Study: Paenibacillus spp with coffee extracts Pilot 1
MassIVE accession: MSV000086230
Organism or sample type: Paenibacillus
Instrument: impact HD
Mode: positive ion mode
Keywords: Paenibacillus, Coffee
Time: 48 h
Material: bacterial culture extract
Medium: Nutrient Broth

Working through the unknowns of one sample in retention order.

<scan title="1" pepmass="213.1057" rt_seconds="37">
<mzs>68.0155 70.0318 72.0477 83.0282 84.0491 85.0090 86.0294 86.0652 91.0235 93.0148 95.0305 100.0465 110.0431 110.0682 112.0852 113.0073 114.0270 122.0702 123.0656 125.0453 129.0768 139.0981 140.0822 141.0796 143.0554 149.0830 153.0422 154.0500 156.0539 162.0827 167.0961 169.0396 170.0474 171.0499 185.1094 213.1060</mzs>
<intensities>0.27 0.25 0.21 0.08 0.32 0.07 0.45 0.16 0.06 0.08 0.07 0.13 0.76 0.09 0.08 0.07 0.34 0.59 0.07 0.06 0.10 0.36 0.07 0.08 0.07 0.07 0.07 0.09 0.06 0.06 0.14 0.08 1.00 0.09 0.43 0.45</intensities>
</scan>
Precursor loses CO to 185.1094.

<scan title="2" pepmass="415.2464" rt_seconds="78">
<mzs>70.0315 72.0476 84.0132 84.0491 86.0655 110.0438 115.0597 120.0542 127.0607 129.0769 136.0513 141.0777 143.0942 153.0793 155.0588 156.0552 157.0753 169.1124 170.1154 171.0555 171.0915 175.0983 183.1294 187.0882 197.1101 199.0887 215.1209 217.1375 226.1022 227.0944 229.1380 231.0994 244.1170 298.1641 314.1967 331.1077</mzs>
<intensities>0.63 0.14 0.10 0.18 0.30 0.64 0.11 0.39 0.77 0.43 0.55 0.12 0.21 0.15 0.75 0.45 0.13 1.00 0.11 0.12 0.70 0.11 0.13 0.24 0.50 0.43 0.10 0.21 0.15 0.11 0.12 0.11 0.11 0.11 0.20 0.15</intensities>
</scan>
Fragments with one fitting formula: 171.0915 C11H11N2+, 157.0753 C10H9N2+, 156.0552 C9H6N3+.

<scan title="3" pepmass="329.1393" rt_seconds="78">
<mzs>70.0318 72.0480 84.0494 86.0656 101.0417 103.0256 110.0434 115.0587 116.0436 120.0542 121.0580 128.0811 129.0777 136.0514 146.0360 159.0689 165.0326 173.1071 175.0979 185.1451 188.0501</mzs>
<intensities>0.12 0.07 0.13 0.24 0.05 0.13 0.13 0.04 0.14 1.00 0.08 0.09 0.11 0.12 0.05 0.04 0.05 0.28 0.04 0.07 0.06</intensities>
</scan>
Fragments with one fitting formula: 173.1071 C11H13N2+, 128.0811 C5H10N3O+.

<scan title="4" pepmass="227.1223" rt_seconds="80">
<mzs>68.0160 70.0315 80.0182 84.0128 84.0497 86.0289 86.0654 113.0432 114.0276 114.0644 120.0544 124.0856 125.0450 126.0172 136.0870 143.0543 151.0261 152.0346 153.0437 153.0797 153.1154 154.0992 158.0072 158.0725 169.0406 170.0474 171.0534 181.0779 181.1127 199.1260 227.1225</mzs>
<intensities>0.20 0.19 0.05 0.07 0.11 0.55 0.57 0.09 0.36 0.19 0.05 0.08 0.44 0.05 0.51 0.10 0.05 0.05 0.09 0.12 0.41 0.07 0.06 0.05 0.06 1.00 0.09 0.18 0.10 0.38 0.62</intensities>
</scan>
Precursor loses CO to 199.1260.

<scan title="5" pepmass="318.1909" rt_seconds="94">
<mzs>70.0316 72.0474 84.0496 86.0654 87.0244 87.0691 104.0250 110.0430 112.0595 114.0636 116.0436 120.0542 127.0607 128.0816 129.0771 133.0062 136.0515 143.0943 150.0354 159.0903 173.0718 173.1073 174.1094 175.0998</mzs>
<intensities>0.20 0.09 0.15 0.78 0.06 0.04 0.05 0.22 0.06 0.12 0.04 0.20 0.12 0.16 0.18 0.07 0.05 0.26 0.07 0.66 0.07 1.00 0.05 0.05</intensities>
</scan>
Fragments with one fitting formula: 173.1073 C11H13N2+, 128.0816 C5H10N3O+.

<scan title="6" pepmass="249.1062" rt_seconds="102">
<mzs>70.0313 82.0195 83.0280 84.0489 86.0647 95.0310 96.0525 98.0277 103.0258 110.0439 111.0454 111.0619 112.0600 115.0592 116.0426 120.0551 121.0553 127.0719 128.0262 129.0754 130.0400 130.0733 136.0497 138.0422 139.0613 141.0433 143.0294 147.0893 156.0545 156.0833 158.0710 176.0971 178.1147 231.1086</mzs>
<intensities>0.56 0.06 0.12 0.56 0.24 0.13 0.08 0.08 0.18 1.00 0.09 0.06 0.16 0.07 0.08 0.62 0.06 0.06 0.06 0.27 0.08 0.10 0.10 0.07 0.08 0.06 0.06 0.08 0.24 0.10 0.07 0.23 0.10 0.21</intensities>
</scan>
Unassigned.

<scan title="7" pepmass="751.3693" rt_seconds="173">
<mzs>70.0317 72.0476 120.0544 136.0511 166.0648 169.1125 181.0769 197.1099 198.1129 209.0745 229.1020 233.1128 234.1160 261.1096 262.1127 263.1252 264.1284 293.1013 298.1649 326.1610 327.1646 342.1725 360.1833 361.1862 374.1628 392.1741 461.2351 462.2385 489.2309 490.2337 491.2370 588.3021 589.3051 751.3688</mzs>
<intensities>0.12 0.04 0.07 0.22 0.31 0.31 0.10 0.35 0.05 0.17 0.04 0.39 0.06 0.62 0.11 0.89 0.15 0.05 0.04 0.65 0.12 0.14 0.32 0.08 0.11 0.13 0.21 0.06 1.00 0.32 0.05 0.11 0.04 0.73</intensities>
<annotation>"" "" "" "" "C12H8N+" "" "C12H9N2+" "" "" "" "" "C9H17N2O5+" "" "C11H13N6O2+" "" "C11H15N6O2+" "" "C15H17O6+" "" "" "" "" "" "" "" "" "C18H33N6O8+" "" "C19H33N6O9+" "" "" "C29H42N5O8+" "" "C38H51N6O10+ precursor"</annotation>
</scan>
Ion formula probably C38H51N6O10+. This spectrum alone may not be enough to confirm it.
Ranked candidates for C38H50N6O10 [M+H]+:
  CC(C)C(NC(=O)C1CCCN1C(=O)C(N)Cc1ccc(O)cc1)C(=O)NC(CCC(=O)O)C(=O)N1CCCC1C(=O)NC(Cc1ccccc1)C(=O)O 0.49
  none of these 0.51

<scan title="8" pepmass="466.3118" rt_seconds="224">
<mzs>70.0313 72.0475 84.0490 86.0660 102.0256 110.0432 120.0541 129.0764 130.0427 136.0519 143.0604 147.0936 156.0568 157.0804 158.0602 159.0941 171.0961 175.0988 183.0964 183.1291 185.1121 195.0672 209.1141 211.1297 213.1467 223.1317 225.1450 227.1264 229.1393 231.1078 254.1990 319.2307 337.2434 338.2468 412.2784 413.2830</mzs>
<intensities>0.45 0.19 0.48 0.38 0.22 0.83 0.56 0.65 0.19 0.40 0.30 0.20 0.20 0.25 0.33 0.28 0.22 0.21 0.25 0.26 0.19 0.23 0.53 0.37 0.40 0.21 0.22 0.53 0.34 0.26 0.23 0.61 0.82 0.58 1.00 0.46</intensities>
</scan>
Precursor loses 3 H2O to 412.2784. Fragments with one fitting formula: 143.0604 C9H7N2+.
